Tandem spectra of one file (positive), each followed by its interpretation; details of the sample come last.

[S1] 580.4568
85.029|40.7 <C4H5O2+>,
95.086|8.9 <C7H11+>,
97.102|15.8 <C7H13+>,
109.101|9.9 <C8H13+>,
111.117|7.6 <C8H15+>,
123.117|10.4 <C9H15+>,
127.039|13.5 <C6H7O3+>,
135.117|7.8 <C10H15+>,
145.049|26.8 <C6H9O4+>,
149.132|9.1 <C11H17+>,
161.132|8.3 <C12H17+>,
163.060|19.9 <C6H11O5+>,
175.148|7.6 <C13H19+>,
203.179|15.2 <C15H23+>,
217.195|25.2 <C16H25+>,
229.195|34.3 <C17H25+>,
231.211|10.9 <C17H27+>,
257.226|8.0 <C19H29+>,
259.242|8.3 <C19H31+>,
287.273|24.3,
301.289|11.9 <C22H37+>,
383.367|100.0
Identity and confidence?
C34H62NO6+; most likely C34H58O6 as [M+NH4]+. No structure assigned. Likely class: Steroids and steroid derivatives. Estimated probability 0.74. Eluted at 19.3 min.

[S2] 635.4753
57.070|3.3,
69.071|2.2,
71.086|3.3,
81.070|3.2,
83.086|3.8,
85.102|2.0,
95.086|6.3 <C7H11+>,
97.102|2.6,
109.102|4.3 <C8H13+>,
121.101|2.3,
266.247|3.7,
270.243|3.5,
284.258|53.4 <C17H34NO2+>,
285.242|3.0,
494.428|12.8,
494.457|100.0 <C31H60NO3+ (C2H8NO4P lost)>
Identity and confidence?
Tentatively the lipid PE-Cer 31:1;O3 (C33H67N2O7P, [M+H]+). Estimated probability 0.69. Eluted at 19.4 min.

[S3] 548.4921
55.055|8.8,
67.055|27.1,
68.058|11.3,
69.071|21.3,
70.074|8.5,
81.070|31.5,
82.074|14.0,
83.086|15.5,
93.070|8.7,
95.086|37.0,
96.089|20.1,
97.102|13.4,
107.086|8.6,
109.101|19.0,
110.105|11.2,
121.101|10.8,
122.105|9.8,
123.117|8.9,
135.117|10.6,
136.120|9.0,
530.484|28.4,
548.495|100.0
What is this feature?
Neutral losses: H2O to 530.484. By mass alone: 135.117 C10H15+, 123.117 C9H15+, 121.101 C9H13+, 109.101 C8H13+, 107.086 C8H11+, 97.102 C7H13+, 95.086 C7H11+, 93.070 C7H9+, 83.086 C6H11+, 81.070 C6H9+, 69.071 C5H9+, 67.055 C5H7+. Eluted at 19.2 min.

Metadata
Source given for the study: Bathymodiolus antarcticus|1684310
Acquired on: Q Exactive
Preparation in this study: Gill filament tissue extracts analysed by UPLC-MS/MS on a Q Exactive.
Sample metadata: material: gill filament
Data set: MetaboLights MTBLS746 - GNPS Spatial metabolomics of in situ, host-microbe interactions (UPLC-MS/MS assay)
Tags: GNPS Metabolomics MetaboLights
MassIVE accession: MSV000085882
